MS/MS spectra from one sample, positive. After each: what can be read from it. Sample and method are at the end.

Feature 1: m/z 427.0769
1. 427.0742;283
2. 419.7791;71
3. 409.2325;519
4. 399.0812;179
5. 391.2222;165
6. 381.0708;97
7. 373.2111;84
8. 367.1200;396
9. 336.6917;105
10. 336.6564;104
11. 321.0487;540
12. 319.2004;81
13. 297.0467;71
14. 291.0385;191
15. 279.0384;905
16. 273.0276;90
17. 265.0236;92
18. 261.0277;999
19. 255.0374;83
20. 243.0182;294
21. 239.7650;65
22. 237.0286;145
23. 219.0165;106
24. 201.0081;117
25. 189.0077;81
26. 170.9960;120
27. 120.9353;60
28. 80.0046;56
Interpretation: Losses from the precursor: CO to 399.0812. Candidate ion formulas, none certain: C20H15N2O9+, score 0.71. The first would be C20H14N2O9 as [M+H]+. Assuming C20H15N2O9+: fragment formulas: 399.0812 C19H15N2O8+, 381.0708 C19H13N2O7+. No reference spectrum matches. It comes off at 111 s.

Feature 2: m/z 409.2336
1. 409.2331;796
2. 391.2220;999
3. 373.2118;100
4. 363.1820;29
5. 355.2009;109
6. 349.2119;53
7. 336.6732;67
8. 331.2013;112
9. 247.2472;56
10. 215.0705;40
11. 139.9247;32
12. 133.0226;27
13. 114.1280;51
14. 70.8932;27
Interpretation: C21H33N2O6+; most likely C21H32N2O6 as [M+H]+. No structure assigned. Estimated probability 0.77. It comes off at 164 s.
Annotated peaks: 114.1280 C7H16N+; 331.2013 C19H27N2O3+; 349.2119 C19H29N2O4+; 355.2009 C21H27N2O3+; 373.2118 C21H29N2O4+; 391.2220 C21H31N2O5+; 409.2331 C21H33N2O6+ (precursor)
Structure candidates for C21H32N2O6 [M+H]+, most likely first: O=C1OCC(c2ccccc2)N1CCCCCCN1CC(O)C(O)C(O)C1CO: 0.12; none of these: 0.88

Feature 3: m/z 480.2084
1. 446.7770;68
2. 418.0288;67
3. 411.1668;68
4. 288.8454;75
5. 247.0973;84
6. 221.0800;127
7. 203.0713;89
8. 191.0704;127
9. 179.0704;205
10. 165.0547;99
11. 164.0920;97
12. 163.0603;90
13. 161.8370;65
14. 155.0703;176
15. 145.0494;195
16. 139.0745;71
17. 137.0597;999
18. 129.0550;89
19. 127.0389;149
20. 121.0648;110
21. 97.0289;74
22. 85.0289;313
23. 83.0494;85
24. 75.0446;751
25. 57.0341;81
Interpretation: [M+NH4]+ of C20H30O12; a weak lead is Verbasoside, CC1OC(OC2C(O)C(CO)OC(OCCc3ccc(O)c(O)c3)C2O)C(O)C(O)C1O or something close to it. Estimated probability 0.51. It comes off at 199 s.
Annotated peaks: 57.0341 C3H5O+; 75.0446 C3H7O2+; 83.0494 C5H7O+; 85.0289 C4H5O2+; 97.0289 C5H5O2+; 121.0648 C8H9O+; 127.0389 C6H7O3+; 129.0550 C6H9O3+; 137.0597 C8H9O2+; 139.0745 C8H11O2+; 145.0494 C6H9O4+; 155.0703 C8H11O3+; 163.0603 C6H11O5+; 164.0920 C6H14NO4+; 165.0547 C9H9O3+; 179.0704 C10H11O3+; 191.0704 C11H11O3+; 221.0800 C12H13O4+; 247.0973 C14H15O4+

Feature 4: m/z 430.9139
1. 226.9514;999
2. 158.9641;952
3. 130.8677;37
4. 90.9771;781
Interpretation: Reads as inorganic or metal-containing ion. Estimated probability 0.80. It comes off at 110 s.

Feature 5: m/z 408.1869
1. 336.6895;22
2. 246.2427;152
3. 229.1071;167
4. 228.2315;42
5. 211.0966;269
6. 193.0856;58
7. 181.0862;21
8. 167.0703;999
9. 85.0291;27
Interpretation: [M+NH4]+ of C17H26O10; a weak lead is COc1cc(CC(O)CO)cc(OC)c1OC1OC(CO)C(O)C(O)C1O or something close to it. Estimated probability 0.52. It comes off at 156 s.
Annotated peaks: 167.0703 C9H11O3+; 193.0856 C11H13O3+; 211.0966 C11H15O4+; 229.1071 C11H17O5+
Structure candidates for C17H26O10 [M+NH4]+, most likely first: COc1cc(CC(O)CO)cc(OC)c1OC1OC(CO)C(O)C(O)C1O: 0.41; Todatriol glucoside, COc1cc(CC(O)COC2OC(CO)C(O)C(O)C2O)cc(O)c1OC: 0.10; COc1cc(CC(O)COC2OC(CO)C(O)C(O)C2O)cc(OC)c1O: 0.06; none of these: 0.43

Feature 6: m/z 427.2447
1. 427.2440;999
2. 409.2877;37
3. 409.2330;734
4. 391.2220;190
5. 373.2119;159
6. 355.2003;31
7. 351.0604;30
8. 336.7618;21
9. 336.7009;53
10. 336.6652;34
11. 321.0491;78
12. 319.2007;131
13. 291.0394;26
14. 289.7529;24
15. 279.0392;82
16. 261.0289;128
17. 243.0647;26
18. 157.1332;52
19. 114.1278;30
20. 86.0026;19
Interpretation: Losses from the precursor: H2O to 409.2330, 3 H2O to 373.2119. Candidate ion formulas, none certain: C21H35N2O7+, score 0.60. The first would be C21H34N2O7 as [M+H]+. Assuming C21H35N2O7+: main product ions: 409.2330 C21H33N2O6+, 391.2220 C21H31N2O5+, 373.2119 C21H29N2O4+, 355.2003 C21H27N2O3+, 319.2007 C18H27N2O3+, 157.1332 C8H17N2O+, 114.1278 C7H16N+. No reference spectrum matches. It comes off at 113 s.

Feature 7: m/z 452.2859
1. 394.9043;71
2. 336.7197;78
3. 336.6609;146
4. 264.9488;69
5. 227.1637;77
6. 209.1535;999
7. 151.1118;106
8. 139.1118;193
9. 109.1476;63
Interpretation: C21H42NO9+; most likely C21H38O9 as [M+NH4]+. No structure assigned. This scan alone may not settle the call. Estimated probability 0.84. It comes off at 193 s.
Annotated peaks: 139.1118 C9H15O+; 151.1118 C10H15O+; 209.1535 C13H21O2+; 227.1637 C13H23O3+

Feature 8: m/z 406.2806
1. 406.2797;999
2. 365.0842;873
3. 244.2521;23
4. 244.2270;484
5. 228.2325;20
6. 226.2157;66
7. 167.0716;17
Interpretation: Ion formula probably C20H40NO7+. This scan alone may not settle the call. It comes off at 122 s.

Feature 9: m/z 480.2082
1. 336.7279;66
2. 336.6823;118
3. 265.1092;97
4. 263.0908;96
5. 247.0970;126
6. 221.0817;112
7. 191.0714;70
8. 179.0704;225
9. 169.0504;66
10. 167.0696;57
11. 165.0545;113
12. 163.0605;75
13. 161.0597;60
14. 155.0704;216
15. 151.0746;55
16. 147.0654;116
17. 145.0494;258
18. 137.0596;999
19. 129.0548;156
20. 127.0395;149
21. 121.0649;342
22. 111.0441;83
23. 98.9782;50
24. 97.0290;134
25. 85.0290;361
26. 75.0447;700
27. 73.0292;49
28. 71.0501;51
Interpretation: [M+NH4]+ of C20H30O12; a weak lead is Verbasoside, CC1OC(OC2C(O)C(CO)OC(OCCc3ccc(O)c(O)c3)C2O)C(O)C(O)C1O or something close to it. Estimated probability 0.51. It comes off at 118 s.
Annotated peaks: 71.0501 C4H7O+; 73.0292 C3H5O2+; 75.0447 C3H7O2+; 85.0290 C4H5O2+; 97.0290 C5H5O2+; 111.0441 C6H7O2+; 121.0649 C8H9O+; 127.0395 C6H7O3+; 129.0548 C6H9O3+; 137.0596 C8H9O2+; 145.0494 C6H9O4+; 147.0654 C6H11O4+; 151.0746 C9H11O2+; 155.0704 C8H11O3+; 161.0597 C10H9O2+; 163.0605 C6H11O5+; 165.0545 C9H9O3+; 167.0696 C9H11O3+; 169.0504 C8H9O4+; 179.0704 C10H11O3+; 221.0817 C12H13O4+; 247.0970 C14H15O4+; 263.0908 C14H15O5+

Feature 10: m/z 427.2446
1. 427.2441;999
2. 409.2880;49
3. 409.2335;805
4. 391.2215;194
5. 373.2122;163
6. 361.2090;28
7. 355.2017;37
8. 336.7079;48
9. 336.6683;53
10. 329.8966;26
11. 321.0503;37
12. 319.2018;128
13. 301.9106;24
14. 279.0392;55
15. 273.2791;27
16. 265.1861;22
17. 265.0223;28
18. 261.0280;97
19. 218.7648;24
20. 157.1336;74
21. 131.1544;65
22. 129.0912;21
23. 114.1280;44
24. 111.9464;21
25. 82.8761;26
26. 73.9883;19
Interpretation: Losses from the precursor: H2O to 409.2335, 3 H2O to 373.2122. Candidate ion formulas, none certain: C21H35N2O7+, score 0.77. The first would be C21H34N2O7 as [M+H]+. Assuming C21H35N2O7+: main product ions: 409.2335 C21H33N2O6+, 391.2215 C21H31N2O5+, 373.2122 C21H29N2O4+, 355.2017 C21H27N2O3+, 319.2018 C18H27N2O3+, 157.1336 C8H17N2O+, 131.1544 C7H19N2+, 114.1280 C7H16N+. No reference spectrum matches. It comes off at 114 s.

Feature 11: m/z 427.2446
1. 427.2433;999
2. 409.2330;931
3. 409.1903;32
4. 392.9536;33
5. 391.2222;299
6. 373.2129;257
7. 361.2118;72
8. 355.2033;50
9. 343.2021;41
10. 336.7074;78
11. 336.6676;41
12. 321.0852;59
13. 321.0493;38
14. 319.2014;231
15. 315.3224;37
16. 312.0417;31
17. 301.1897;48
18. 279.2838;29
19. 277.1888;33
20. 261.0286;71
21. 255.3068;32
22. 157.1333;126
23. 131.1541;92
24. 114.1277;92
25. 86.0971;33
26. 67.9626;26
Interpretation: Losses from the precursor: H2O to 409.2330, 2 H2O to 391.2222, 3 H2O to 373.2129. Candidate ion formulas, none certain: C21H35N2O7+, score 0.80. The first would be C21H34N2O7 as [M+H]+. Assuming C21H35N2O7+: fragments: 409.2330 C21H33N2O6+, 391.2222 C21H31N2O5+, 373.2129 C21H29N2O4+, 361.2118 C20H29N2O4+, 343.2021 C20H27N2O3+, 319.2014 C18H27N2O3+, 157.1333 C8H17N2O+, 131.1541 C7H19N2+, 114.1277 C7H16N+. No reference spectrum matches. It comes off at 115 s.

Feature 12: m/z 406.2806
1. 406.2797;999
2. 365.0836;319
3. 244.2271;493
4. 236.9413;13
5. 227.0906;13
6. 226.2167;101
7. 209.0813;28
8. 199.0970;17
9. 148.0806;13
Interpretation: Ion formula probably C20H40NO7+. This scan alone may not settle the call. Estimated probability 0.70. It comes off at 120 s.
Annotated peaks: 209.0813 C11H13O4+; 226.2167 C14H28NO+; 244.2271 C14H30NO2+; 406.2797 C20H40NO7+ (precursor)
Structure candidates for C20H39NO7 [M+H]+, most likely first: CCCCCCCCCCCC(=O)NCCOC1OC(CO)C(O)C(O)C1O: 0.23; none of these: 0.77

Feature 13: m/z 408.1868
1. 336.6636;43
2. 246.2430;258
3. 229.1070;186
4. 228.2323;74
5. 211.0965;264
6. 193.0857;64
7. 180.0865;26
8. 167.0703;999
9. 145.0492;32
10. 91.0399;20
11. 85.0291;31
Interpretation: [M+NH4]+ of C17H26O10; a weak lead is COc1cc(CC(O)CO)cc(OC)c1OC1OC(CO)C(O)C(O)C1O or something close to it. Estimated probability 0.52. It comes off at 157 s.
Annotated peaks: 167.0703 C9H11O3+; 193.0857 C11H13O3+; 211.0965 C11H15O4+; 229.1070 C11H17O5+
Structure candidates for C17H26O10 [M+NH4]+, most likely first: COc1cc(CC(O)CO)cc(OC)c1OC1OC(CO)C(O)C(O)C1O: 0.40; Todatriol glucoside, COc1cc(CC(O)COC2OC(CO)C(O)C(O)C2O)cc(O)c1OC: 0.10; COc1cc(CC(O)COC2OC(CO)C(O)C(O)C2O)cc(OC)c1O: 0.06; none of these: 0.44

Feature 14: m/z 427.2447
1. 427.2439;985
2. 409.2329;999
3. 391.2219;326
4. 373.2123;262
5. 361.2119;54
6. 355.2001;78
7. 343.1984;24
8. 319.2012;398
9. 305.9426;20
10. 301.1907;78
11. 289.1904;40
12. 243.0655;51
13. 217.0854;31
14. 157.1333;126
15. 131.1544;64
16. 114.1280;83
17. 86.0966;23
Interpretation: Losses from the precursor: H2O to 409.2329, 3 H2O to 373.2123. Candidate ion formulas, none certain: C21H35N2O7+, score 0.73. The first would be C21H34N2O7 as [M+H]+. Assuming C21H35N2O7+: fragment formulas: 409.2329 C21H33N2O6+, 391.2219 C21H31N2O5+, 373.2123 C21H29N2O4+, 361.2119 C20H29N2O4+, 355.2001 C21H27N2O3+, 319.2012 C18H27N2O3+, 301.1907 C18H25N2O2+, 289.1904 C17H25N2O2+, 157.1333 C8H17N2O+, 131.1544 C7H19N2+, 114.1280 C7H16N+. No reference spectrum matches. It comes off at 115 s.

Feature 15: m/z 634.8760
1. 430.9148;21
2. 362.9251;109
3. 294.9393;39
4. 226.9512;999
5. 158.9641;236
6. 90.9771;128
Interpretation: Reads as inorganic or metal-containing ion. Estimated probability 0.80. It comes off at 109 s.

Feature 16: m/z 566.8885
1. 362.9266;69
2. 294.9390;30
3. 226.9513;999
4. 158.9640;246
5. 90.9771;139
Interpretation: Reads as inorganic or metal-containing ion. Estimated probability 0.80. It comes off at 109 s.

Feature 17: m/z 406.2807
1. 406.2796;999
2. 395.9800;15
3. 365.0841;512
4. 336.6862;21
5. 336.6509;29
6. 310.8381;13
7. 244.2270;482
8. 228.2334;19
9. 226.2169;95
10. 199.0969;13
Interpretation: Ion formula probably C20H40NO7+. This scan alone may not settle the call. Estimated probability 0.70. It comes off at 121 s.
Annotated peaks: 226.2169 C14H28NO+; 244.2270 C14H30NO2+; 406.2796 C20H40NO7+ (precursor)
Structure candidates for C20H39NO7 [M+H]+, most likely first: CCCCCCCCCCCC(=O)NCCOC1OC(CO)C(O)C(O)C1O: 0.23; none of these: 0.77

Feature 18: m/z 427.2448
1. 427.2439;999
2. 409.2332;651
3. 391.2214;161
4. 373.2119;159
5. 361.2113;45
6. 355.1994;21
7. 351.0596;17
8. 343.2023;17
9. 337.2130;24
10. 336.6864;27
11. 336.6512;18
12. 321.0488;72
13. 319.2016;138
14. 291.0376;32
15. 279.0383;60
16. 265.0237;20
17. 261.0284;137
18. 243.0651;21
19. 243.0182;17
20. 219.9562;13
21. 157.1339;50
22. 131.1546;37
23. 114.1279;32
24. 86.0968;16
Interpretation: Losses from the precursor: H2O to 409.2332, 3 H2O to 373.2119. Fragments with one fitting formula: 157.1339 C8H17N2O+, 131.1546 C7H19N2+. Candidate ion formulas, none certain: C21H35N2O7+, score 0.48. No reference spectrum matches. It comes off at 113 s.

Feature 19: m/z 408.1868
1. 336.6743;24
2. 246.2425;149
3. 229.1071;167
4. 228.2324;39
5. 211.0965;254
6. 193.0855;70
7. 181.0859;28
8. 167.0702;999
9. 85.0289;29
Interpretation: [M+NH4]+ of C17H26O10; a weak lead is COc1cc(CC(O)CO)cc(OC)c1OC1OC(CO)C(O)C(O)C1O or something close to it. Estimated probability 0.52. It comes off at 157 s.
Annotated peaks: 167.0702 C9H11O3+; 193.0855 C11H13O3+; 211.0965 C11H15O4+; 229.1071 C11H17O5+
Structure candidates for C17H26O10 [M+NH4]+, most likely first: COc1cc(CC(O)CO)cc(OC)c1OC1OC(CO)C(O)C(O)C1O: 0.41; Todatriol glucoside, COc1cc(CC(O)COC2OC(CO)C(O)C(O)C2O)cc(O)c1OC: 0.10; COc1cc(CC(O)COC2OC(CO)C(O)C(O)C2O)cc(OC)c1O: 0.06; none of these: 0.43

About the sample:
Organism or sample type: Nematanthus
Acquired on: Orbitrap Fusion
Study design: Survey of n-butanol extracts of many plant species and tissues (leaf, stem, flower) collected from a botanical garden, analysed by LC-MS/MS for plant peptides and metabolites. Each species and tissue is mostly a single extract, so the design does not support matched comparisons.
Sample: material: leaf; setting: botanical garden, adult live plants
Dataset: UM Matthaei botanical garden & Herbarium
